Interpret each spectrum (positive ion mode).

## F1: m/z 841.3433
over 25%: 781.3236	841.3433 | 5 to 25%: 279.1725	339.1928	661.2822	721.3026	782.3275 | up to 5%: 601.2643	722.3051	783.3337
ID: Neutral losses: C2H4O2 to 781.3236, C6H12O6 to 661.2822. Formula: undetermined. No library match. RT 5.7 min.

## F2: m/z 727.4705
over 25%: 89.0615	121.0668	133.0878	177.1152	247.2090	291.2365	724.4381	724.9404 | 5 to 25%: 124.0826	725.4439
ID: By mass alone: 89.0615 C4H9O2+. Commonly read as 89.0615 (polyethylene glycol unit), though other structures fit. Formula: undetermined. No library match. RT 6.9 min.

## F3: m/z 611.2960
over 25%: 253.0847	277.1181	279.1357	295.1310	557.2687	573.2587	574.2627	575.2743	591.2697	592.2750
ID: Neutral losses: 2 H2O to 575.2743, 3 H2O to 557.2687. Formula: undetermined. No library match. RT 5.8 min.

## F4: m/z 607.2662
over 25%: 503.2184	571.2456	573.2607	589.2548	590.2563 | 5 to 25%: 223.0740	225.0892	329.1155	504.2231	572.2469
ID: Neutral losses: H2O to 589.2548, 2 H2O to 571.2456. Ranked ion formulas (unconfirmed): C33H39N2O9+ (score 0.59, explains 94%). If right, neutral C33H38N2O9, [M+H]+. If C33H39N2O9+: assigned ions: 589.2548 C33H37N2O8+, 571.2456 C33H35N2O7+, 503.2184 C29H31N2O6+. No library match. RT 5.8 min.

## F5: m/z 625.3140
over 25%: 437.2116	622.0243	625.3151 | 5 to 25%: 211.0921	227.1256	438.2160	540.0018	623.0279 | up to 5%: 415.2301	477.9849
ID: Ion formula probably C30H50NaO12+. A better scan would help confirm this. RT 5.8 min.

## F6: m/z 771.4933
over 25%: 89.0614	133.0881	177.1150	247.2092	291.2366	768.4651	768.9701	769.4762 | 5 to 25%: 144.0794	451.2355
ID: By mass alone: 89.0614 C4H9O2+. Commonly read as 89.0614 (polyethylene glycol unit), though other structures fit. Formula: undetermined. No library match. RT 6.9 min.

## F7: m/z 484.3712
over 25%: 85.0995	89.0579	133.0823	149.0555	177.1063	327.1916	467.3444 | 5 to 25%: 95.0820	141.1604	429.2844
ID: Neutral losses: NH3 to 467.3444. By mass alone: 85.0995 C6H13+. Formula: undetermined. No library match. RT 6.4 min.

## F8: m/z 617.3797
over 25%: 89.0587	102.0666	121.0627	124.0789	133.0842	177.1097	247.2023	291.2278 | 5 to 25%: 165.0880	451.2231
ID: By mass alone: 89.0587 C4H9O2+. Commonly read as 89.0587 (polyethylene glycol unit), though other structures fit. Formula: undetermined. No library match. RT 6.9 min.

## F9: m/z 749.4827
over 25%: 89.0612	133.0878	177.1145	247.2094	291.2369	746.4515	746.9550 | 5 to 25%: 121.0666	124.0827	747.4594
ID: By mass alone: 89.0612 C4H9O2+. Commonly read as 89.0612 (polyethylene glycol unit), though other structures fit. Formula: undetermined. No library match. RT 6.9 min.

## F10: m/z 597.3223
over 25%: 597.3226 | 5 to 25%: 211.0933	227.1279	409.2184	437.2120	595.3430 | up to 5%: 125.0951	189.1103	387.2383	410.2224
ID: Ion formula probably C29H50NaO11+. RT 5.7 min.
Peak assignments: 597.3226: precursor; 437.2120: C21H34NaO8+; 211.0933: C9H16NaO4+; 189.1103: C9H17O4+

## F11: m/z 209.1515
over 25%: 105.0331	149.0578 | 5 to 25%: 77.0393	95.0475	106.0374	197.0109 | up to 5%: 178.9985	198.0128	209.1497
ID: The ion is C13H21O2+. A better scan would help confirm this. (p = 0.93). RT 6.0 min.
Peak assignments: 105.0331: C7H5O+; 95.0475: C6H7O+; 77.0393: C6H5+

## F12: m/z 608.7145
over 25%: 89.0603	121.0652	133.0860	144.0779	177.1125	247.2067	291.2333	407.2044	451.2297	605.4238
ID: By mass alone: 89.0603 C4H9O2+. Commonly read as 89.0603 (polyethylene glycol unit), though other structures fit. Formula: undetermined. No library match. RT 6.9 min.

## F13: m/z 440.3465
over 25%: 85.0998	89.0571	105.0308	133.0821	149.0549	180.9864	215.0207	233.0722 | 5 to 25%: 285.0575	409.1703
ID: By mass alone: 85.0998 C6H13+. Formula: undetermined. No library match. RT 6.4 min.

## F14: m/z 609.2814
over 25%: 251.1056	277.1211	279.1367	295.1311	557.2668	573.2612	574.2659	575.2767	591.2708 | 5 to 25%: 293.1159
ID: Neutral losses: H2O to 591.2708, 2 H2O to 573.2612. Ranked ion formulas (unconfirmed): C33H41N2O9+ (score 0.27, explains 100%). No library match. RT 5.8 min.

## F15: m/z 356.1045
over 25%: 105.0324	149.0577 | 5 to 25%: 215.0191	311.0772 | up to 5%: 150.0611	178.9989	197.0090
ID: Ranked ion formulas (unconfirmed): C15H19FN3O4S+ (score 0.46, explains 100%); C12H19N3NaO8+ (score 0.09, explains 91%). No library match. RT 6.1 min.

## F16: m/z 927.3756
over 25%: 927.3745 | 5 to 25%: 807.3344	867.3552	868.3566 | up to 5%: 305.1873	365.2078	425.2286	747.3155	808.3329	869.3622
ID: Neutral losses: C2H4O2 to 867.3552, C6H12O6 to 747.3155. Formula: undetermined. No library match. RT 5.9 min.

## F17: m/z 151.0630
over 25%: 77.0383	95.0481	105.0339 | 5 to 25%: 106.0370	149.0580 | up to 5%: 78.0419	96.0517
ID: C6H7N4O+; most likely C6H6N4O as [M+H]+. No structure assigned. A better scan would help confirm this. (p = 0.84). RT 6.0 min.

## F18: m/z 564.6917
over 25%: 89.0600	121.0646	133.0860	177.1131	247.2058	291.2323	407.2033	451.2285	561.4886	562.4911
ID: By mass alone: 89.0600 C4H9O2+. Commonly read as 89.0600 (polyethylene glycol unit), though other structures fit. Formula: undetermined. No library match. RT 6.9 min.

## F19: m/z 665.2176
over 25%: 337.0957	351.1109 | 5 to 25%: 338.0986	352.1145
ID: Ranked ion formulas (unconfirmed): C42H33O8+ (score 0.16, explains 93%). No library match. RT 6.4 min.

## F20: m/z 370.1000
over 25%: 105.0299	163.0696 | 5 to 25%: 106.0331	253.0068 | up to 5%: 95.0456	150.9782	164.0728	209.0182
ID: Ranked ion formulas (unconfirmed): C16H18F2N3O3S+ (score 0.87, explains 93%). If right, neutral C16H17F2N3O3S, [M+H]+. If C16H18F2N3O3S+: fragments: 253.0068 C10H6FN2O3S+, 105.0299 C2H5N2O3+. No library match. RT 6.7 min.

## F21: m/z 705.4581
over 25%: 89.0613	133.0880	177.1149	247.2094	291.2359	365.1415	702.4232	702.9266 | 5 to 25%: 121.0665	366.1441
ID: By mass alone: 89.0613 C4H9O2+. Commonly read as 89.0613 (polyethylene glycol unit), though other structures fit. Formula: undetermined. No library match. RT 6.9 min.

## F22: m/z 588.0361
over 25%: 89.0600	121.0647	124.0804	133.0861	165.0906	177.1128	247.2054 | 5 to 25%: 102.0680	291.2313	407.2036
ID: By mass alone: 89.0600 C4H9O2+. Commonly read as 89.0600 (polyethylene glycol unit), though other structures fit. Formula: undetermined. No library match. RT 6.9 min.

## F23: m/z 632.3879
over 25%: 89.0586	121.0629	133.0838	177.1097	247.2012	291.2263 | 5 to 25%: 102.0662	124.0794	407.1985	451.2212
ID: By mass alone: 89.0586 C4H9O2+. Commonly read as 89.0586 (polyethylene glycol unit), though other structures fit. Formula: undetermined. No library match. RT 6.9 min.

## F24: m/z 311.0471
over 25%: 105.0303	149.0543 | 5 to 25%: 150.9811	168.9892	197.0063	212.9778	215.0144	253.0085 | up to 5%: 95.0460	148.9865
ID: Ranked ion formulas (unconfirmed): C10H12N2NaO8+ (score 0.15, explains 86%). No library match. RT 6.8 min.

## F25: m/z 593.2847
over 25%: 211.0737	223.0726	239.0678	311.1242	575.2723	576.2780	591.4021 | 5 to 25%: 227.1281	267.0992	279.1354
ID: Ion formula probably C38H41O6+. A better scan would help confirm this. RT 5.9 min.

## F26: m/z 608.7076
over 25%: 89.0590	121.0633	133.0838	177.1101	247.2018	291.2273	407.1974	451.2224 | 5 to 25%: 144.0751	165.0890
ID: By mass alone: 89.0590 C4H9O2+. Commonly read as 89.0590 (polyethylene glycol unit), though other structures fit. Formula: undetermined. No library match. RT 6.9 min.

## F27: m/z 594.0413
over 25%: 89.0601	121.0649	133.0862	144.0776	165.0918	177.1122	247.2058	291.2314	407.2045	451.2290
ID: By mass alone: 89.0601 C4H9O2+. Commonly read as 89.0601 (polyethylene glycol unit), though other structures fit. Formula: undetermined. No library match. RT 6.9 min.

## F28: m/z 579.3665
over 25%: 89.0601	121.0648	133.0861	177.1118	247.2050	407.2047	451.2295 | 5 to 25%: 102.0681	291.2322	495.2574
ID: By mass alone: 89.0601 C4H9O2+. Commonly read as 89.0601 (polyethylene glycol unit), though other structures fit. Formula: undetermined. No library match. RT 6.9 min.

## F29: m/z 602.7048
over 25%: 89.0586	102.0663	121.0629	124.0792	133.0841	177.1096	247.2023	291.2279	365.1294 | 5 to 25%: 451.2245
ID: By mass alone: 89.0586 C4H9O2+. Commonly read as 89.0586 (polyethylene glycol unit), though other structures fit. Formula: undetermined. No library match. RT 6.9 min.

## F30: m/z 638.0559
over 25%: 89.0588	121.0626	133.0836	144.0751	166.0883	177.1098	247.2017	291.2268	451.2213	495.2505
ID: By mass alone: 144.0751 C5H10N3O2+, 89.0588 C4H9O2+. Commonly read as 89.0588 (polyethylene glycol unit), though other structures fit. Formula: undetermined. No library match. RT 6.9 min.

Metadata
Species: Homo sapiens
MS platform: maXis
Preparation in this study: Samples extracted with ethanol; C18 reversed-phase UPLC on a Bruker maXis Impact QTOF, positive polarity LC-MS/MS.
Sample metadata: material: oral cavity swab; method: C18 RP-UPLC maXis Impact positive mode; clinical group: healthy late preterm infant
